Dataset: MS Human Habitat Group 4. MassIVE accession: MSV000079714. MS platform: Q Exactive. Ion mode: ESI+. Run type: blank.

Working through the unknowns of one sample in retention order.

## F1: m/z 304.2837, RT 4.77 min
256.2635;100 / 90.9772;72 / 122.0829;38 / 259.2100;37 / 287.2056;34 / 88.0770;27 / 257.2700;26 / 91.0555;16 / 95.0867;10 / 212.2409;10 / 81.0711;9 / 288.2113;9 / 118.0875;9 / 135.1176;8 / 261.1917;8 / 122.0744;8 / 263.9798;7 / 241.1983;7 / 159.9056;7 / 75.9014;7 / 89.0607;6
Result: Small ions: 89.0607 C4H9O2+. Formula: undetermined. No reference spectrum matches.

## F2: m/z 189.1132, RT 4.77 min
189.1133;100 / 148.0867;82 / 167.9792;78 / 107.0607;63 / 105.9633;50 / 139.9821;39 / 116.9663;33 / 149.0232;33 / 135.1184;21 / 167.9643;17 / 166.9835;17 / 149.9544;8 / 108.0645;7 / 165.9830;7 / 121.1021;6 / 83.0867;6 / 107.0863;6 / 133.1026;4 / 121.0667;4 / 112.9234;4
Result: Tentative composition C10H13N4+. This spectrum alone may not be enough to confirm it. Some main peaks are unassigned, so the spectrum may be mixed.

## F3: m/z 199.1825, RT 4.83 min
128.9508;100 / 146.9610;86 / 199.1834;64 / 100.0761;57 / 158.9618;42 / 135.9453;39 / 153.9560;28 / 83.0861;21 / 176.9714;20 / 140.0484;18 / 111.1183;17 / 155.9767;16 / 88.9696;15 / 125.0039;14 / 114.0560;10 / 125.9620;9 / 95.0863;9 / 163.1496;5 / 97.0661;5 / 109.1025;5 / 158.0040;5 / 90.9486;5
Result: Small ions: 100.0761 C5H10NO+, 95.0863 C7H11+, 83.0861 C6H11+. Formula: undetermined. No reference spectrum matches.

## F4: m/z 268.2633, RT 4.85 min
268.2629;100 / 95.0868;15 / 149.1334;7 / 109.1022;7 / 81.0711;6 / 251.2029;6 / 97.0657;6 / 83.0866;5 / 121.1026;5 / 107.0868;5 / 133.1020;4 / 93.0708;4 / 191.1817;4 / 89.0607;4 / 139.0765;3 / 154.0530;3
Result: Tentative composition C17H34NO+.

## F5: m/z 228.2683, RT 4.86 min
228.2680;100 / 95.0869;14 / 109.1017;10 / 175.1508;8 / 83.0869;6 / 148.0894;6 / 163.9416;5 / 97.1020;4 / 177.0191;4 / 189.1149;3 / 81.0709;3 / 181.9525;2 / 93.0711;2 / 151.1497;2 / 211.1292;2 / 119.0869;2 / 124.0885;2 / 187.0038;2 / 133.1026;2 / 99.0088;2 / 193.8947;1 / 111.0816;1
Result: Tentative composition C15H34N+. This scan alone may not settle the call.

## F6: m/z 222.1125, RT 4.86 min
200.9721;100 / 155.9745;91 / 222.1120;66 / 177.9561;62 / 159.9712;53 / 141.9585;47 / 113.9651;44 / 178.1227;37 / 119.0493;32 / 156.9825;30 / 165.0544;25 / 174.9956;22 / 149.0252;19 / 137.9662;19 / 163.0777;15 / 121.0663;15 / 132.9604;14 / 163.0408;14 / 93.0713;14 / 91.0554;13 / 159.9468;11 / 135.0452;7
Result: Tentative composition C12H16NO3+. This spectrum alone may not be enough to confirm it. Some main peaks are unassigned, so the spectrum may be mixed.

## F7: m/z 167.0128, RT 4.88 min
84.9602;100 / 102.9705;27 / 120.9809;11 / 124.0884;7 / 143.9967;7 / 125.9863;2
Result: Likely inorganic or metal-containing ion.

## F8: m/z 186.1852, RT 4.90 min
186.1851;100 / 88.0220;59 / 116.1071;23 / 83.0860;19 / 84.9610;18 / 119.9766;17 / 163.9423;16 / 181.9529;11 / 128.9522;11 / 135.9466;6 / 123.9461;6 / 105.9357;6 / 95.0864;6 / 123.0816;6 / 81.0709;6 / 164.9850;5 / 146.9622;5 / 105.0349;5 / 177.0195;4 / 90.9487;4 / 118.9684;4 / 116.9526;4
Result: Tentative composition C11H24NO+.

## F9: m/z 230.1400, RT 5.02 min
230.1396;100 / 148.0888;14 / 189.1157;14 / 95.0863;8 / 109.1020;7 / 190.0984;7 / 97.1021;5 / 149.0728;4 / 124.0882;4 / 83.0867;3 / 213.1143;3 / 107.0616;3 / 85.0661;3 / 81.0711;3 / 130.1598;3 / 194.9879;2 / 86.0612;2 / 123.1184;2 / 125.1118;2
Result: Ion formula C12H16N5+; adduct and structure open. This scan alone may not settle the call.

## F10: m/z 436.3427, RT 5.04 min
149.0232;100 "C8H5O3+" / 132.1033;8 / 150.0280;7 / 167.0350;7 "C8H7O4+" / 232.7988;6 / 89.0608;5 / 241.8962;5 / 424.9490;5 / 140.9365;4 / 78.9305;4
Result: Tentative composition C26H46NO4+. This scan alone may not settle the call.
Possible structures for C26H42O4 [M+NH4]+ (probability): Dinonyl phthalate, CCCCCCCCCOC(=O)c1ccccc1C(=O)OCCCCCCCCC: 12%; 2-octadecoxycarbonylbenzoic acid, CCCCCCCCCCCCCCCCCCOC(=O)c1ccccc1C(=O)O: 7%; Octyl decyl phthalate, CCCCCCCCCCOC(=O)c1ccccc1C(=O)OCCCCCCCC: 6%; bis(2-ethylheptyl) benzene-1,2-dicarboxylate, CCCCCC(CC)COC(=O)c1ccccc1C(=O)OCC(CC)CCCCC: 4%; 2-(11-methylheptadecoxycarbonyl)benzoic acid, CCCCCCC(C)CCCCCCCCCCOC(=O)c1ccccc1C(=O)O: 3%; not listed: 68%

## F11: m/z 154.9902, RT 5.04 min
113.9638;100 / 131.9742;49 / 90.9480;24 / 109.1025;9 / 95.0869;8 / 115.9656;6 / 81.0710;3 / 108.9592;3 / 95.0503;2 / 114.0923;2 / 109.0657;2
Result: Reads as iron adduct ion (FeC4H7N2O+).

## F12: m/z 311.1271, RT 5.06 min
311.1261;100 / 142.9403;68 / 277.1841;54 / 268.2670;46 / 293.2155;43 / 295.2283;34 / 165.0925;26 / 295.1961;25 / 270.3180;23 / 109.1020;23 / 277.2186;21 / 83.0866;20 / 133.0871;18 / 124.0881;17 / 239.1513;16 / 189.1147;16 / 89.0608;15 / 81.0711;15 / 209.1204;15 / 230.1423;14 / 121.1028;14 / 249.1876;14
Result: Small ions: 109.1020 C8H13+. Formula: undetermined. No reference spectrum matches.

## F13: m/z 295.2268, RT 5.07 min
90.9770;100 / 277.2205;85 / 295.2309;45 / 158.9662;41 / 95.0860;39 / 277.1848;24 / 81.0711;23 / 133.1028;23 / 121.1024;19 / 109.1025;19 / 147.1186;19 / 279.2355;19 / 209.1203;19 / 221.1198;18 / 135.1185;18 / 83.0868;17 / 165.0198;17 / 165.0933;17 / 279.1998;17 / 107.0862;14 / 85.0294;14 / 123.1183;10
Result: Ion formula C18H31O3+; adduct and structure open. Some main peaks are unassigned, so the spectrum may be mixed.

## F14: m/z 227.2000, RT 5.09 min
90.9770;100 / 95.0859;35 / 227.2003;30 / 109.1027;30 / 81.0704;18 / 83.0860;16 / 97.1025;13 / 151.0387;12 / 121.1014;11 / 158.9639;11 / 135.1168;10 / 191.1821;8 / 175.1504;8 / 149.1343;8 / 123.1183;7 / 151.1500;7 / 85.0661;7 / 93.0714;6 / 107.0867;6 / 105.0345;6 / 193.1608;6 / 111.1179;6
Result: Ion formula C14H27O2+; adduct and structure open. This scan alone may not settle the call.

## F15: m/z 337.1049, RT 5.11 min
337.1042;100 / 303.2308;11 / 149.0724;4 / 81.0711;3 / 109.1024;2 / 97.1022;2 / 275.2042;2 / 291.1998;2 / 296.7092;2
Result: Tentative composition C18H18NaO5+. This scan alone may not settle the call.

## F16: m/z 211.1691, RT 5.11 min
211.1692;100 "precursor" / 85.0290;81 "C4H5O2+" / 95.0859;76 "C7H11+" / 91.0546;72 "C7H7+" / 109.1014;62 "C8H13+" / 81.0705;45 "C6H9+" / 97.0652;44 "C6H9O+" / 83.0861;42 "C6H11+" / 99.0444;41 "C5H7O2+" / 193.1614;40 / 149.0597;29 / 107.0870;26 / 97.1024;26 "C7H13+" / 115.1132;24 / 127.0767;23 "C7H11O2+" / 88.0771;23 / 175.1503;22 / 135.1183;21 / 123.1182;20 "C9H15+" / 165.1657;20 / 151.1506;18 / 105.0349;17
Result: Likely formula C13H22O2 ([M+H]+, ion C13H23O2+).

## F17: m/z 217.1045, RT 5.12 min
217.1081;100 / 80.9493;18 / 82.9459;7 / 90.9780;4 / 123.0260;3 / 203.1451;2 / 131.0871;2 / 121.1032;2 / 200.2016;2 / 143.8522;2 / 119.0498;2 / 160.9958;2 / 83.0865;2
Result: Likely inorganic or metal-containing ion.

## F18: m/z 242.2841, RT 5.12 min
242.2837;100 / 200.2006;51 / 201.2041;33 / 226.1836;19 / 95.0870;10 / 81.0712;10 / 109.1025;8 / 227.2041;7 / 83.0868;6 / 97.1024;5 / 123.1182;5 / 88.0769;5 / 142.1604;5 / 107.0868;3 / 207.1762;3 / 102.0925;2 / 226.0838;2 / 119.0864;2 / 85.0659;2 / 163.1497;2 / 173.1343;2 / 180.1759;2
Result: Tentative composition C16H36N+. This scan alone may not settle the call.

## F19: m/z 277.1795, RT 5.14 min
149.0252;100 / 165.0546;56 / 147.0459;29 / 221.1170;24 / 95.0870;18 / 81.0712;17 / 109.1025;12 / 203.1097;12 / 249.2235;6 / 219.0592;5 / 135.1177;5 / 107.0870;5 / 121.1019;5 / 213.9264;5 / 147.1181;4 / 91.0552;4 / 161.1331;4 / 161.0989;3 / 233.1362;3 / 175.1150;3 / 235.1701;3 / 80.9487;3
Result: Ion formula C17H25O3+; adduct and structure open. This scan alone may not settle the call.

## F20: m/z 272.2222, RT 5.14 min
90.0554;100 "C3H8NO2+" / 95.0869;10 / 109.1018;8 "C8H13+" / 85.1024;7 / 183.1766;5 / 83.0865;2 / 81.0711;2 / 150.1042;2
Result: [M+H]+ of C15H29NO3; a weak lead is 3-(dodecanoylamino)propanoic acid, CCCCCCCCCCCC(=O)NCCC(=O)O or something close to it. Class: Fatty Acyls. This scan alone may not settle the call.
Possible structures for C15H29NO3 [M+H]+ (probability): 3-(dodecanoylamino)propanoic acid, CCCCCCCCCCCC(=O)NCCC(=O)O: 64%; N-Dodecanoyl-N-methylglycine, CCCCCCCCCCCC(=O)N(C)CC(=O)O: 3%; not listed: 33%

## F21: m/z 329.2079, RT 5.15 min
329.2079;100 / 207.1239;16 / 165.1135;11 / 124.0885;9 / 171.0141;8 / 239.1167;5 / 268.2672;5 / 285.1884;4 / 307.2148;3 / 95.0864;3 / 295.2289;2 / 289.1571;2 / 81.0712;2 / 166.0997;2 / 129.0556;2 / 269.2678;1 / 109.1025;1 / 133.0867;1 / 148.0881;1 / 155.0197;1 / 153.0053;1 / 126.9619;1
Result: Small ions: 133.0867 C6H13O3+, 129.0556 C6H9O3+, 95.0864 C7H11+. Formula: undetermined. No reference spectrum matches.

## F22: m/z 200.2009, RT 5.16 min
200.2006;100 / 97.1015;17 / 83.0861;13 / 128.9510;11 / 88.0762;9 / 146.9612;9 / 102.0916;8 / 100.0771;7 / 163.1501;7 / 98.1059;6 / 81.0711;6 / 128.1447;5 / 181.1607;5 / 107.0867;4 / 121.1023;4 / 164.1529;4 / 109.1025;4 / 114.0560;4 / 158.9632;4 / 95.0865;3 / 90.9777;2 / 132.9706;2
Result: Likely formula C12H25NO ([M+H]+, ion C12H26NO+).
